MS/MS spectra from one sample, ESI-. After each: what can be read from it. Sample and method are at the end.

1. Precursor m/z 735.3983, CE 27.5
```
57.034|5% "C3H5O-"
59.014|100% "C2H3O2-"
71.014|13% "C3H3O2-"
73.029|27% "C3H5O2-"
83.014|4% "C4H3O2-"
85.029|5% "C4H5O2-"
89.024|9% "C3H5O3-"
101.024|20% "C4H5O3-"
113.024|12% "C5H5O3-"
119.035|2%
161.046|7% "C6H9O5-"
547.351|2%
631.388|5% "C36H55O9-"
649.397|4% "C36H57O10- loss of C3H2O3"
675.411|2%
691.406|76% "C38H59O11- loss of CO2"
```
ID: Ion C39H59O13-, likely [M-H]- of C39H60O13; structure open. Confidence 0.76.

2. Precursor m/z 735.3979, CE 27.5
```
57.035|4%
59.014|100% "C2H3O2-"
71.014|28% "C3H3O2-"
73.029|32% "C3H5O2-"
83.014|9% "C4H3O2-"
85.029|12% "C4H5O2-"
89.024|24% "C3H5O3-"
95.014|3%
99.045|6% "C5H7O2-"
101.024|31% "C4H5O3-"
113.025|32% "C5H5O3-"
119.035|11% "C4H7O4-"
125.025|2%
143.035|2%
161.045|6% "C6H9O5-"
179.056|9% "C6H11O6-"
411.286|2%
487.340|7%
547.348|3%
631.385|57% "C36H55O9-"
649.398|14% "C36H57O10- loss of C3H2O3"
691.406|75% "C38H59O11- loss of CO2"
```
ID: Ion C39H59O13-, likely [M-H]- of C39H60O13; structure open. Confidence 0.75.

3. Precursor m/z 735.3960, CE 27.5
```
57.034|9% "C3H5O-"
59.014|100% "C2H3O2-"
71.014|26% "C3H3O2-"
73.029|16% "C3H5O2-"
83.014|3%
85.029|8% "C4H5O2-"
89.024|18% "C3H5O3-"
99.045|8% "C5H7O2-"
101.024|25% "C4H5O3-"
113.024|25% "C5H5O3-"
119.035|6% "C4H7O4-"
125.024|3%
131.035|2%
149.045|2%
161.046|7% "C6H9O5-"
487.336|8%
529.341|2%
547.350|6% "C28H51O10-"
613.376|2%
615.383|6%
631.386|18% "C36H55O9-"
633.399|3%
649.392|6%
673.393|13%
675.411|22%
691.404|45%
```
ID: Ion C39H59O13-, likely [M-H]- of C39H60O13; structure open. Confidence 0.74.

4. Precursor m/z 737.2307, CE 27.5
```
59.014|8% "C2H3O2-"
71.014|4%
89.025|2%
99.009|4%
113.024|4%
134.037|3%
190.064|2%
193.051|4%
283.100|2%
294.090|8%
294.149|2%
296.107|3%
297.079|3%
297.114|3%
308.105|4%
309.077|29% "C18H13O5-"
309.114|18% "C19H17O4-"
312.101|36% "C18H16O5-•"
323.093|7% "C19H15O5-"
324.101|79% "C19H16O5-•"
325.109|3%
327.124|72% "C19H19O5-"
339.124|72% "C20H19O5-"
357.135|2%
633.220|2%
651.231|3%
675.234|14%
693.241|100% "C33H41O16- loss of CO2"
```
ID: Best ion formula, uncertain: C34H41O18-. Confidence 0.83.

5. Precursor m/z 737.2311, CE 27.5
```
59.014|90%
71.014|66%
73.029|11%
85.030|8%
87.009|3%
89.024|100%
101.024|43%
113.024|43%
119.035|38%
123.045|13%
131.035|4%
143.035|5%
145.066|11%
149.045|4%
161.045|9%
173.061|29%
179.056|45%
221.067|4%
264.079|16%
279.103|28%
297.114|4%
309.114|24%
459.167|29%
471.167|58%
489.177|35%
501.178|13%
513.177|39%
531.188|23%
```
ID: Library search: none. Candidate ion formulas, none certain: C34H41O18- 0.74. Top candidate: [M-H]- of C34H42O18. Under C34H41O18-: fragments: 531.188 C27H31O11-, 513.177 C27H29O10-, 501.178 C26H29O10-, 489.177 C25H29O10-, 471.167 C25H27O9-, 459.167 C24H27O9-, 309.114 C19H17O4-, 297.114 C18H17O4-, 279.103 C18H15O3-, 221.067 C8H13O7-, 179.056 C6H11O6-, 173.061 C11H9O2-, 161.045 C6H9O5-, 149.045 C5H9O5-, 145.066 C10H9O-, 143.035 C6H7O4-, 131.035 C5H7O4-, 123.045 C7H7O2-, 119.035 C4H7O4-, 113.024 C5H5O3-, 101.024 C4H5O3-, 89.024 C3H5O3-, 85.030 C4H5O2-, 73.029 C3H5O2-, 71.014 C3H3O2-, 59.014 C2H3O2-.

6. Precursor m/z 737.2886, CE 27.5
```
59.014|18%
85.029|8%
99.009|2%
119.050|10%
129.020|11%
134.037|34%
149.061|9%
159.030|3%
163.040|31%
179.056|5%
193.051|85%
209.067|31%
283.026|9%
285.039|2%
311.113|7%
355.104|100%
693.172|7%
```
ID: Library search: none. Candidate ion formulas, none certain: C32H49O19- 0.68; C43H46O9P- 0.24. Under C32H49O19-: fragments: 355.104 C16H19O9-, 311.113 C15H19O7-, 209.067 C7H13O7-, 193.051 C10H9O4-, 179.056 C6H11O6-, 163.040 C9H7O3-, 149.061 C9H9O2-, 129.020 C5H5O4-, 119.050 C8H7O-, 85.029 C4H5O2-, 59.014 C2H3O2-.

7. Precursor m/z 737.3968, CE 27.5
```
57.034|14% "C3H5O-"
59.014|100% "C2H3O2-"
71.014|35% "C3H3O2-"
73.029|5% "C3H5O2-"
83.014|3%
83.021|2%
85.030|17% "C4H5O2-"
89.024|40% "C3H5O3-"
95.014|2%
99.045|9% "C5H7O2-"
101.024|33% "C4H5O3-"
113.024|32% "C5H5O3-"
119.035|8% "C4H7O4-"
125.024|5% "C6H5O3-"
143.034|3%
161.046|4% "C6H9O5-"
471.332|2%
489.342|5%
507.355|3%
531.352|2%
549.366|13% "C28H53O10-"
593.354|5% "C29H53O12-"
633.385|45% "C32H57O12-"
651.396|31% "C32H59O13- loss of C3H2O3"
693.409|76% "C34H61O14- loss of CO2"
737.400|15% "C35H61O16- (precursor)"
```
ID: Ion C35H61O16-, likely [M-H]- of C35H62O16; structure open. Confidence 0.85.

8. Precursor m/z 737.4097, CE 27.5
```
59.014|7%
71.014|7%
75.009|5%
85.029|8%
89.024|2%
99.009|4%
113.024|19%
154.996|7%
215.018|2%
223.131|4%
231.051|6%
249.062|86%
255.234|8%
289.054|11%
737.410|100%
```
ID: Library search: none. No confident formula. Fragments with one fitting formula: 113.024 C5H5O3-, 85.029 C4H5O2-, 75.009 C2H3O3-, 71.014 C3H3O2-, 59.014 C2H3O2-. Often a marker: 113.024 (hexuronic acid or hexose fragment); isomers are possible.

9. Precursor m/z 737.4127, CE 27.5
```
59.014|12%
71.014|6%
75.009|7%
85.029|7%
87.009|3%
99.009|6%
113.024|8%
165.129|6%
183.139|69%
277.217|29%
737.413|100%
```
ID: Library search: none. Candidate ion formulas, none certain: C39H61O13- 0.61. Under C39H61O13-: fragment formulas: 277.217 C18H29O2-, 183.139 C11H19O2-, 165.129 C11H17O-, 113.024 C5H5O3-, 99.009 C4H3O3-, 87.009 C3H3O3-, 85.029 C4H5O2-, 75.009 C2H3O3-, 71.014 C3H3O2-, 59.014 C2H3O2-.

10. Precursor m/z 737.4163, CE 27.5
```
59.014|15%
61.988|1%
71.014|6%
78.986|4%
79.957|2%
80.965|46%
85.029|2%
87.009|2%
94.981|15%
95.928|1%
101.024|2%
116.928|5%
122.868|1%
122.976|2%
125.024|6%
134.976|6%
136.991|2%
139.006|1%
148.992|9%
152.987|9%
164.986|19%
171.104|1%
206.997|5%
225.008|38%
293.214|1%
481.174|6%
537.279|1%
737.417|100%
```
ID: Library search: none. No confident formula. Fragments with one fitting formula: 125.024 C6H5O3-, 101.024 C4H5O3-, 71.014 C3H3O2-, 59.014 C2H3O2-.

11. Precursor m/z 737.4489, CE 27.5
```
59.014|91% "C2H3O2-"
71.014|25% "C3H3O2-"
85.029|2%
89.024|34% "C3H5O3-"
101.024|14% "C4H5O3-"
113.025|9% "C5H5O3-"
119.035|11% "C4H7O4-"
161.045|3%
179.056|16% "C6H11O6-"
677.428|100% "C38H61O10- loss of C2H4O2"
```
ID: Best ion formula, uncertain: C40H65O12-. Confidence 0.79.

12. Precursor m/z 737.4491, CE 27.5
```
59.014|100% "C2H3O2-"
71.014|6% "C3H3O2-"
89.024|9% "C3H5O3-"
101.024|5% "C4H5O3-"
113.025|3%
116.928|2%
119.035|3%
179.056|6% "C6H11O6-"
677.427|22% "C38H61O10- loss of C2H4O2"
737.450|9% "C40H65O12- (precursor)"
```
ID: Best ion formula, uncertain: C40H65O12-. Confidence 0.79.

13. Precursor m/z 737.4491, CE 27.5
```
59.014|100% "C2H3O2-"
71.014|9% "C3H3O2-"
73.029|4% "C3H5O2-"
85.029|5% "C4H5O2-"
101.024|7% "C4H5O3-"
113.024|4% "C5H5O3-"
161.046|2%
665.225|5%
677.428|39% "C38H61O10- loss of C2H4O2"
737.449|35% "C40H65O12- (precursor)"
```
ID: Best ion formula, uncertain: C40H65O12-. Confidence 0.79.

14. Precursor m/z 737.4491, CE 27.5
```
59.014|100% "C2H3O2-"
71.014|5% "C3H3O2-"
101.024|5% "C4H5O3-"
113.024|3%
665.227|5%
677.429|20% "C38H61O10- loss of C2H4O2"
737.449|19% "C40H65O12- (precursor)"
```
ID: Best ion formula, uncertain: C40H65O12-. Confidence 0.79.

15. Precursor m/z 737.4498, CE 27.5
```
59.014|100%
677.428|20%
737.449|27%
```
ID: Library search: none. Candidate ion formulas, none certain: C41H61N4O8- 0.08. Neutral losses: C2H4O2 to 677.428. Fragments with one fitting formula: 59.014 C2H3O2-.

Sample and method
Species named by the depositors: Astragalus membranaceus
Instrument: Q Exactive
Data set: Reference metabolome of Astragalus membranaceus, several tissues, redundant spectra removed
